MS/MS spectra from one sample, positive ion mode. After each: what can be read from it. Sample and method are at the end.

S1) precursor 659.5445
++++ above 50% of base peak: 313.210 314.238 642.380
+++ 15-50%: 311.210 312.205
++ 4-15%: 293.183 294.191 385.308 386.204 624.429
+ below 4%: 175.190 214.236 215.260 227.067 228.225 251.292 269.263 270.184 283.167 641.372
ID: Ion formula probably C41H72NO5+. What was isolated is the M+1 isotope of that ion. RT = 15.8 min

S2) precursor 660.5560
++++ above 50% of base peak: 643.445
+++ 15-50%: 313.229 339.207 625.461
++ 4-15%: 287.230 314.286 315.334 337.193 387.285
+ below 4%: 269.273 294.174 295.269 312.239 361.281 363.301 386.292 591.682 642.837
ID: Ion formula probably C41H74NO5+. A better scan would help confirm this. Some main peaks are unassigned, so the spectrum may be mixed. RT = 16.0 min

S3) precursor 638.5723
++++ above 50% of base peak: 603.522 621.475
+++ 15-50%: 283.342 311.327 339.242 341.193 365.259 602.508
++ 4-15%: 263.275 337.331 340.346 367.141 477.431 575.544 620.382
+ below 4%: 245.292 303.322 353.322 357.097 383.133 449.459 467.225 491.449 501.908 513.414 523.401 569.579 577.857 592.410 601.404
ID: Ion formula probably C39H76NO5+. A better scan would help confirm this. RT = 16.0 min

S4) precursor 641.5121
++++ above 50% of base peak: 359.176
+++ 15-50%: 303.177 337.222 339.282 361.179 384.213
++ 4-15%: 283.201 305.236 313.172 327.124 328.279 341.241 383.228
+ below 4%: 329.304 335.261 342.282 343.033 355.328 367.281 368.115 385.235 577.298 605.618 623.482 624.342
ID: Ion formula probably C39H70NaO5+. This ion alone may not settle the call. Some main peaks are unassigned, so the spectrum may be mixed. RT = 16.3 min

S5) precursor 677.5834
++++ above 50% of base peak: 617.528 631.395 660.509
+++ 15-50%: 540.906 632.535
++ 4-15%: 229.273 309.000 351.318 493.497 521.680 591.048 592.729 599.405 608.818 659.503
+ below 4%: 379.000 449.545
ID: Ion formula probably C41H77N2O5+. This ion alone may not settle the call. Some main peaks are unassigned, so the spectrum may be mixed. RT = 16.3 min

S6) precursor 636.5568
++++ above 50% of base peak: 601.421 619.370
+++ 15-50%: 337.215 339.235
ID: Ion formula probably C39H74NO5+. A better scan would help confirm this. Some main peaks are unassigned, so the spectrum may be mixed. RT = 16.5 min

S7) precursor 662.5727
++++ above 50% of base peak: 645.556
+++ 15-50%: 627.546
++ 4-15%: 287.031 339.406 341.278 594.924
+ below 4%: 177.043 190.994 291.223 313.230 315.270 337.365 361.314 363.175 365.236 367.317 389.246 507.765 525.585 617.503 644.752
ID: Ion formula probably C41H76NO5+. RT = 17.1 min

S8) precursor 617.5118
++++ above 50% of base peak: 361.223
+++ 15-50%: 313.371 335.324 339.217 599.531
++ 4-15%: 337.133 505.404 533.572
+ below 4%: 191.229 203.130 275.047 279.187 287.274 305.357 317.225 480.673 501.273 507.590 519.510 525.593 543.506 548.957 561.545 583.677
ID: Ion formula probably C37H70NaO5+. This ion alone may not settle the call. Some main peaks are unassigned, so the spectrum may be mixed. RT = 17.2 min

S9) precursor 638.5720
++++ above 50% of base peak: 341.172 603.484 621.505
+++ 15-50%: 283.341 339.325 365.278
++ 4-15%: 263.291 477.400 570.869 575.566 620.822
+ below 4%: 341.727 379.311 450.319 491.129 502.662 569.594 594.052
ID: Ion formula probably C39H76NO5+. A better scan would help confirm this. Some main peaks are unassigned, so the spectrum may be mixed. RT = 17.2 min

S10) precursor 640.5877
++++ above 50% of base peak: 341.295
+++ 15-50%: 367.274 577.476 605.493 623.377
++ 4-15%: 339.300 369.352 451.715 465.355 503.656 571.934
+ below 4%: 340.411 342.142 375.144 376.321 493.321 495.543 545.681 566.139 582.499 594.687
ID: Ion formula probably C39H78NO5+. Some main peaks are unassigned, so the spectrum may be mixed. RT = 17.3 min

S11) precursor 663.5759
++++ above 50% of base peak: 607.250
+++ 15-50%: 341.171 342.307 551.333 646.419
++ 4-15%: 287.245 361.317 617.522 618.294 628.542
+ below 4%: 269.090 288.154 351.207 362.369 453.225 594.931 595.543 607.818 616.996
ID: Ion formula probably C41H76NO5+. What was isolated is the M+1 isotope of that ion. RT = 17.4 min

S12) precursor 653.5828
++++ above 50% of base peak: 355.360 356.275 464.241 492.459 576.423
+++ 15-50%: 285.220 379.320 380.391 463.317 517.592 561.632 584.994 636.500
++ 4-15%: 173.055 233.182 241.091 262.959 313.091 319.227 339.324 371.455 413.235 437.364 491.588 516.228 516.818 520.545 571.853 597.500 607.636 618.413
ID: Ion formula probably C39H77N2O5+. This ion alone may not settle the call. Some main peaks are unassigned, so the spectrum may be mixed. RT = 17.4 min

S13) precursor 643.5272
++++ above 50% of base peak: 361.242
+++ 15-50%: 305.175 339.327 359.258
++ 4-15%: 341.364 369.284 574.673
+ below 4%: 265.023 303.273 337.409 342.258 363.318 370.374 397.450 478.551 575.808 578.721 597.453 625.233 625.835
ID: Ion formula probably C39H72NaO5+. This ion alone may not settle the call. Some main peaks are unassigned, so the spectrum may be mixed. RT = 17.5 min

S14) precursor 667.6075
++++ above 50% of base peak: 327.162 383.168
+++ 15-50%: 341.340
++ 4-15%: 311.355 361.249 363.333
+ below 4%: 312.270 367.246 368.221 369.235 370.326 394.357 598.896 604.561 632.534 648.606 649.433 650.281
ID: Ion formula probably C41H80NO5+. What was isolated is the M+1 isotope of that ion. RT = 17.7 min

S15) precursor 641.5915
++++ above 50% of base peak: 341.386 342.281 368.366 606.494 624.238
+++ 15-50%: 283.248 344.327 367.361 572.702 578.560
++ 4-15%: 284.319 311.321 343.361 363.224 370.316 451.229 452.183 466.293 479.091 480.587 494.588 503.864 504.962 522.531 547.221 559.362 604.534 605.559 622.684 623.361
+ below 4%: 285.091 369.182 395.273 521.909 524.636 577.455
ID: Ion formula probably C39H78NO5+. What was isolated is the M+1 isotope of that ion. RT = 17.8 min

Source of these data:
Source: Mus musculus
Mass spectrometer: LTQ-FT Thermo Scientific
Preparation in this study: Lipid droplets isolated from mouse liver, lipids extracted, diluted 1:50 for TG and 1:3 for phospholipids; reverse-phase C18 UHPLC (Hypersil GOLD) with positive ESI on LTQ-FT Ultra.
Study design: Lipid droplets were isolated from hepatocytes of mice that were fed normal chow, fasted, or fed a high-fat diet. Lipidomic profiles of triacylglycerols and phospholipids were compared to see how nutritional stress changes the lipid droplet lipidome.
Genotype: wild type
Treatment: fasted, normal chow diet
Material: hepatocyte lipid droplets
Method: TG positive mode LC-MS, LTQ ion trap
Dataset: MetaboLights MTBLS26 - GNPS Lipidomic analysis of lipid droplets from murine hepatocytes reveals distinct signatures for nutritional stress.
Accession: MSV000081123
